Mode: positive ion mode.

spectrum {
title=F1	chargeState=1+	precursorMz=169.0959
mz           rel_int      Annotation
70.0641      100          C4H8N+ (C4H5NO2 lost)
82.9395      31
54.0082      21
56.9410      20
54.0296      18
64.0184      17           C4H2N+ (C4H11NO2 lost)
56.0513      11
68.0443      7
89.0367      7            C7H5+ (CH8N2O2 lost)
100.0219     7
109.0470     2
}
Ion formula probably C8H13N2O2+. Retention 0.7 min.

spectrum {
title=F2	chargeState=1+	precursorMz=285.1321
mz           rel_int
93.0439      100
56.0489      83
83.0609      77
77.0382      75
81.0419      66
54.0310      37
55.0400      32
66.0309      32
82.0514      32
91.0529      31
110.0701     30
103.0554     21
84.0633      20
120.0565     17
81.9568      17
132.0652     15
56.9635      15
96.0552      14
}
By mass alone: 132.0652 C5H10NO3+, 83.0609 C4H7N2+, 56.0489 C3H6N+. Retention 0.7 min.

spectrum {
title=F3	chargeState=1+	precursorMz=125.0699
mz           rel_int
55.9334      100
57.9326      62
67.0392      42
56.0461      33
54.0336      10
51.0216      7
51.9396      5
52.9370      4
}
Ion formula probably C6H9N2O+. This scan alone may not settle the call. Much of the strong signal is not assigned to this ion. Retention 0.8 min.

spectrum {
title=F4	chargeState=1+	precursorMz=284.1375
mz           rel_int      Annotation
91.0529      100          C7H7+ (C9H11N3O2 lost)
68.0483      40           C4H6N+
65.0372      32           C5H5+
109.0742     30           C6H9N2+ (C10H9NO2 lost)
118.0629     30
120.0790     21           C8H10N+ (C8H8N2O2 lost)
77.0364      19
105.0316     18
133.0516     17
104.0479     16           C7H6N+ (C9H12N2O2 lost)
67.0403      16
92.0561      10
132.0477     10
55.0534      10           C4H7+
96.0813      9            C6H10N+ (C10H8N2O2 lost)
132.0394     8
78.0328      8            C5H4N+
175.1958     7
}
Ion C16H18N3O2+, likely [M+H]+ of C16H17N3O2; structure open. Retention 0.8 min.

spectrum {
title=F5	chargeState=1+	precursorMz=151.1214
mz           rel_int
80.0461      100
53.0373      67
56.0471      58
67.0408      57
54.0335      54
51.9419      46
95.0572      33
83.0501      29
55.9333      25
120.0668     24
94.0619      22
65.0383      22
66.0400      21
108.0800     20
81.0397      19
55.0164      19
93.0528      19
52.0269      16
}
Ion formula probably C9H15N2+. This scan alone may not settle the call. Much of the strong signal is not assigned to this ion. Retention 0.8 min.

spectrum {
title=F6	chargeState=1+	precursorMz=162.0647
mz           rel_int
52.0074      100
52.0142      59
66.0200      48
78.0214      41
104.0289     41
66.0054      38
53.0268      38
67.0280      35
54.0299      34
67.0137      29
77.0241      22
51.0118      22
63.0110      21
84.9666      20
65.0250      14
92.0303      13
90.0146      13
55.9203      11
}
Ion formula C8H8N3O+; adduct and structure open. This scan alone may not settle the call. Much of the strong signal is not assigned to this ion. Retention 0.9 min.

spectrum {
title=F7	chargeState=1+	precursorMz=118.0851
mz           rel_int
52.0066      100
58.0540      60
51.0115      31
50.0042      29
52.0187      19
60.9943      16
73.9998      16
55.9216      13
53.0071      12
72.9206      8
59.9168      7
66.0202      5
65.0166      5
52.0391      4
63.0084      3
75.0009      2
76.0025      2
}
Ion formula probably C5H12NO2+. This scan alone may not settle the call. Much of the strong signal is not assigned to this ion. Retention 0.9 min.

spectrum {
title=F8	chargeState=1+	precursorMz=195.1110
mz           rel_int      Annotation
70.0649      100          C4H8N+ (C6H7NO2 lost)
65.0371      32           C5H5+ (C5H10N2O2 lost)
68.0484      28           C4H6N+ (C6H9NO2 lost)
54.0317      24
55.0542      16           C4H7+ (C6H8N2O2 lost)
52.0171      15           C3H2N+ (C7H13NO2 lost)
80.0466      13
97.0122      11
72.9352      10
129.0565     9
56.0496      9            C3H6N+ (C7H9NO2 lost)
121.0675     8
106.0629     8
69.0547      8
96.0789      8            C6H10N+ (C4H5NO2 lost)
69.0327      7            C4H5O+ (C6H10N2O lost)
98.0567      7
56.0116      6            C2H2NO+ (C8H13NO lost)
}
Tentatively O=C1C2CCCN2C(=O)C2CCCN12 or a related isomer (C10H14N2O2, [M+H]+). This scan alone may not settle the call. Retention 0.9 min.
Possible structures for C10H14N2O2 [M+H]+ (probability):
  O=C1C2CCCN2C(=O)C2CCCN12, p=0.57
  C=CCC1NC(=O)C2CCCN2C1=O, p=0.04
  something else, p=0.39

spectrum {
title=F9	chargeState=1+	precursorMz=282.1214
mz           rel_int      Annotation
77.0370      100          C6H5+
91.0522      71
95.0612      49           C5H7N2+ (C11H9NO2 lost)
130.0657     46           C9H8N+ (C7H8N2O2 lost)
115.0524     45           C9H7+ (C7H9N3O2 lost)
118.0641     42           C8H8N+ (C8H8N2O2 lost)
140.0482     40           C10H6N+ (C6H10N2O2 lost)
104.0476     38           C7H6N+ (C9H10N2O2 lost)
54.0334      34           C3H4N+
103.0519     34
68.0483      27           C4H6N+
143.0702     27
117.0570     26
65.0380      25           C5H5+
107.0572     23
128.0497     21           C9H6N+ (C7H10N2O2 lost)
245.0895     19
220.0855     19           C14H10N3+ (C2H6O2 lost)
}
Ion C16H16N3O2+, likely [M+H]+ of C16H15N3O2; structure open. Retention 0.9 min.

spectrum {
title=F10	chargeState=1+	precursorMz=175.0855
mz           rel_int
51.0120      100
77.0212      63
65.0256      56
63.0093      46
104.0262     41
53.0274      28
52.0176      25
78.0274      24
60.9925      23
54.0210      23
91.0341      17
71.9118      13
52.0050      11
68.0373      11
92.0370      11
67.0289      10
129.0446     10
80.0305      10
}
Ion formula probably C10H11N2O+. This scan alone may not settle the call. Retention 0.9 min.

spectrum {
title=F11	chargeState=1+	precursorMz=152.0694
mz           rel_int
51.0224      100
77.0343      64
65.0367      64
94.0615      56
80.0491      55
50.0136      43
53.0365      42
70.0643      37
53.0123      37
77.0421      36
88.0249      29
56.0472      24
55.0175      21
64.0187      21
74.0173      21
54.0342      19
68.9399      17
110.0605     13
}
Ion C8H10NO2+, likely [M+H]+ of C8H9NO2; structure open. Much of the strong signal is not assigned to this ion. Retention 1.0 min.

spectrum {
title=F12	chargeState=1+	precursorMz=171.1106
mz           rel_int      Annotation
51.0219      100          C4H3+ (C4H12N2O2 lost)
77.0370      79           C6H5+ (C2H10N2O2 lost)
63.0208      49
50.0128      48
141.0534     31
89.0352      31           C2H5N2O2+ (C6H10 lost)
65.0356      29
75.0210      23
82.0538      18
145.0064     13
56.0119      12           C2H2NO+ (C6H13NO lost)
53.9963      10           C2NO+ (C6H15NO lost)
130.0624     10
91.0532      9            C7H7+ (CH8N2O2 lost)
128.0611     8
115.0508     8            C4H7N2O2+ (C4H8 lost)
74.0110      8
98.9054      8
}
Ion C8H15N2O2+, likely [M+H]+ of C8H14N2O2; structure open. This scan alone may not settle the call. Retention 1.0 min.

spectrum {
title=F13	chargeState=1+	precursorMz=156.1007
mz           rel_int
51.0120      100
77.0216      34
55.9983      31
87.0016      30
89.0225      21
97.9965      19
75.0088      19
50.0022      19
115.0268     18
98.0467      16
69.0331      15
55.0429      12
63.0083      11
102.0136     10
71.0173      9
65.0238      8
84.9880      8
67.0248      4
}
Ion formula probably C8H14NO2+. This scan alone may not settle the call. Much of the strong signal is not assigned to this ion. Retention 1.0 min.

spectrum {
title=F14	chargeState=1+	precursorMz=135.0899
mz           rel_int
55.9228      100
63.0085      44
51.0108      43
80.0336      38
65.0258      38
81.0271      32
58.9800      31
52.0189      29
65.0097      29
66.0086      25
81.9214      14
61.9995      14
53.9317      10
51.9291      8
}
Ion formula probably C8H11N2+. This scan alone may not settle the call. Much of the strong signal is not assigned to this ion. Retention 1.0 min.

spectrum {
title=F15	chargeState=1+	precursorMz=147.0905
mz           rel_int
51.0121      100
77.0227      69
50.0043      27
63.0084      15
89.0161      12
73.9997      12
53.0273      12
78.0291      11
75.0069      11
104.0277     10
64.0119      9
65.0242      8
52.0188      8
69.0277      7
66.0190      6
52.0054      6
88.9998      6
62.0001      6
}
Ion formula C9H11N2+; adduct and structure open. Another ion of the same compound would help confirm this. Much of the strong signal is not assigned to this ion. Retention 1.0 min.

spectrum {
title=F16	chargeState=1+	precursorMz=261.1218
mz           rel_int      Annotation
70.0642      100          C4H8N+ (C10H9NO3 lost)
77.0372      60           C6H5+ (C8H12N2O3 lost)
107.0492     50           C7H7O+ (C7H10N2O2 lost)
91.0530      35           C7H7+ (C7H10N2O3 lost)
55.0186      34           C3H3O+
65.0372      32           C5H5+ (C9H12N2O3 lost)
78.0433      25
51.0235      23           C4H3+
92.0549      16
79.0546      15           C6H7+ (C8H10N2O3 lost)
68.0482      12           C4H6N+ (C10H11NO3 lost)
72.9352      10
63.0212      9            C5H3+ (C9H14N2O3 lost)
106.0334     8
117.0560     7
119.0465     7
108.0539     7
81.0611      5
}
[M+H]+ of C14H16N2O3; probably cyclo(tyrosyl-prolyl), O=C1NC(Cc2ccc(O)cc2)C(=O)N2CCCC12 or a near isomer. Class: Carboxylic acids and derivatives. Retention 1.0 min.
Possible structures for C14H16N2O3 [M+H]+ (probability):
  cyclo(tyrosyl-prolyl), O=C1NC(Cc2ccc(O)cc2)C(=O)N2CCCC12, p=0.90
  something else, p=0.10

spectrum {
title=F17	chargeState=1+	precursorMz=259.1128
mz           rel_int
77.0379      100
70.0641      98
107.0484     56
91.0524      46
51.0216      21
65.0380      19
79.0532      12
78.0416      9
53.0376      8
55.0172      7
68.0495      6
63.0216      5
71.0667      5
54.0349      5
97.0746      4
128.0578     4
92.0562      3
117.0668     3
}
By mass alone: 68.0495 C4H6N+, 55.0172 C3H3O+. Candidate ion formulas, none certain: C7H19N2O8+, score 0.27. Retention 1.0 min.

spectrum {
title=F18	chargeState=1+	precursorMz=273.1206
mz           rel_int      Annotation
115.0521     100
181.0739     72           C12H9N2+ (C3H8O3 lost)
140.0482     62           C10H6N+ (C5H11NO3 lost)
154.0627     57
167.0574     47
77.0378      46           C6H5+ (C9H12N2O3 lost)
127.0528     32           C10H7+ (C5H10N2O3 lost)
206.0817     29           C11H12NO3+ (C4H5N lost)
89.0354      22           C2H5N2O2+ (C13H12O lost)
182.0798     20
101.0366     18
155.0688     16
141.0538     15
153.0477     14
128.0573     13
142.0681     12
180.0636     12           C9H10NO3+ (C6H7N lost)
166.0629     11
}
Ion C15H17N2O3+, likely [M+H]+ of C15H16N2O3; structure open. Retention 1.1 min.
Possible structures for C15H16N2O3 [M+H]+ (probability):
  OCC(O)C(O)Cc1nccc2c1[nH]c1ccccc12 (in silico), p=0.11
  4-(9H-Pyrido[3,4-b]indol-1-yl)-1,2,4-butanetriol, OCC(O)CC(O)c1nccc2c1[nH]c1ccccc12, p=0.07
  something else, p=0.82

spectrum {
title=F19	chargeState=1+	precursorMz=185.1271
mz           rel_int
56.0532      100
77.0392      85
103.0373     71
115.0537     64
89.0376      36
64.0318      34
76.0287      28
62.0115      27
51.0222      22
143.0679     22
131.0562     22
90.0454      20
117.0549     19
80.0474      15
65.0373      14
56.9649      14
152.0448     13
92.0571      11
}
Ion formula probably C9H17N2O2+. This scan alone may not settle the call. Much of the strong signal is not assigned to this ion. Retention 1.1 min.

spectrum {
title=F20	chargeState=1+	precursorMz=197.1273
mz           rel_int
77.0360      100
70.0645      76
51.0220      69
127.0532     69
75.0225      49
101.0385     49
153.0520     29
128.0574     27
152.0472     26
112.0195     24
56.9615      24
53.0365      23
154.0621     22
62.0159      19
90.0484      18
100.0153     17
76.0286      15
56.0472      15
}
Ion formula probably C10H17N2O2+. This scan alone may not settle the call. Retention 1.1 min.

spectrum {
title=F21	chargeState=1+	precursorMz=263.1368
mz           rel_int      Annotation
77.0384      100          C6H5+ (C8H14N2O3 lost)
91.0535      95           C7H7+ (C7H12N2O3 lost)
51.0219      56           C4H3+
115.0529     54           C9H7+ (C5H12N2O3 lost)
65.0367      47           C5H5+ (C9H14N2O3 lost)
130.0645     31           C9H8N+ (C5H11NO3 lost)
107.0495     31           C7H7O+ (C7H12N2O2 lost)
140.0486     28           C10H6N+ (C4H13NO3 lost)
58.0288      27           C2H4NO+
55.0519      27
103.0505     24           C3H7N2O2+ (C11H12O lost)
104.0470     20
151.0585     19
168.0645     17           C8H10NO3+ (C6H9N lost)
67.0415      17
143.0725     17
193.0751     15           C13H9N2+ (CH10O3 lost)
167.0581     15           C11H7N2+ (C3H12O3 lost)
}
Ion C14H19N2O3+, likely [M+H]+ of C14H18N2O3; structure open. This scan alone may not settle the call. Retention 1.1 min.
Possible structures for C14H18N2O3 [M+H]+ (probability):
  Cc1cc2ncn(C3CC(O)C(CO)O3)c2cc1C, p=0.42
  Cc1cc2ncn(C3OC(CO)CC3O)c2cc1C, p=0.05
  something else, p=0.53

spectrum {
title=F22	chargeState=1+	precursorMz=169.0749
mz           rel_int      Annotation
89.0373      100          C7H5+ (C4H4N2 lost)
63.0229      85           C5H3+ (C6H6N2 lost)
65.0373      44           C5H5+ (C6H4N2 lost)
115.0535     39           C9H7+ (C2H2N2 lost)
88.0303      27
90.0393      24
113.0371     16           C9H5+ (C2H4N2 lost)
75.0208      15
141.0538     9
51.0219      9            C4H3+ (C7H6N2 lost)
140.0508     8
74.0160      8
64.0273      8
116.0508     8
62.0157      8
87.0224      6
88.0155      6
166.0575     5
}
[M+H]+ of C11H8N2; best candidate, uncertain: Norharman, c1ccc2c(c1)[nH]c1cnccc12. Retention 1.1 min.
Possible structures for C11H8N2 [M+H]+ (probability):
  Norharman, c1ccc2c(c1)[nH]c1cnccc12, p=0.53
  C1=Cc2c[nH]c3cccc(c23)C=N1, p=0.04
  something else, p=0.43

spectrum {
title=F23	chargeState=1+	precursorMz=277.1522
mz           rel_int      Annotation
77.0373      100          C6H5+
91.0529      77           C7H7+ (C8H14N2O3 lost)
65.0387      68           C5H5+
107.0475     52           C7H7O+ (C8H14N2O2 lost)
51.0213      33           C4H3+
79.0543      26           C6H7+ (C9H14N2O3 lost)
55.0526      25           C4H7+
98.0933      23
101.0387     22           C8H5+ (C7H16N2O3 lost)
55.0171      21           C3H3O+
168.0643     18           C8H10NO3+ (C7H11N lost)
117.0547     18           C5H9O3+ (C10H12N2 lost)
63.0049      17
104.0470     16
169.0792     14
130.0653     13           C9H8N+ (C6H13NO3 lost)
108.0484     13
128.0504     12           C9H6N+ (C6H15NO3 lost)
}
Ion C15H21N2O3+, likely [M+H]+ of C15H20N2O3; structure open. This scan alone may not settle the call. Retention 1.2 min.
Possible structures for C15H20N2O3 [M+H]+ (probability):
  Cyclo(Tyr-Leu), CC(C)CC1NC(=O)C(Cc2ccc(O)cc2)NC1=O, p=0.20
  something else, p=0.80

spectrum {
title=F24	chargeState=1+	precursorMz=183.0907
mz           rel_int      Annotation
89.0379      100          C7H5+ (C5H6N2 lost)
63.0219      56           C5H3+ (C7H8N2 lost)
115.0539     43           C9H7+ (C3H4N2 lost)
65.0384      40           C5H5+ (C7H6N2 lost)
113.0351     24
51.0229      21           C4H3+ (C8H8N2 lost)
77.0377      20           C6H5+ (C6H6N2 lost)
88.0293      18
140.0458     18
114.0447     17
76.0311      13
62.0139      12
90.0442      12
75.0234      11
127.0524     9            C10H7+ (C2H4N2 lost)
154.0653     8            C11H8N+ (CH3N lost)
128.0578     8
102.0424     8
}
[M+H]+ of C12H10N2; best candidate, uncertain: Harman, Cc1nccc2c1[nH]c1ccccc12. Retention 1.2 min.
Possible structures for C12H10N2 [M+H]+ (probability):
  Harman, Cc1nccc2c1[nH]c1ccccc12, p=0.53
  Marinoquinoline A, Cc1nc2ccccc2c2cc[nH]c12, p=0.03
  something else, p=0.44

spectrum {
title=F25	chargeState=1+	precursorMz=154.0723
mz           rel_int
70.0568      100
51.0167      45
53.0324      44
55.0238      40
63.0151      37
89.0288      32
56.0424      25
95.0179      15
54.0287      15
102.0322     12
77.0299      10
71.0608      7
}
Ion formula probably C5H8N5O+. Another ion of the same compound would help confirm this. Much of the strong signal is not assigned to this ion. Retention 1.2 min.

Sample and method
Organism or sample type: Antarctic bacteria
MS platform: Agilent QTOF
Run details: medium: M1; treatment: lipopolysaccharide (LPS)
Project: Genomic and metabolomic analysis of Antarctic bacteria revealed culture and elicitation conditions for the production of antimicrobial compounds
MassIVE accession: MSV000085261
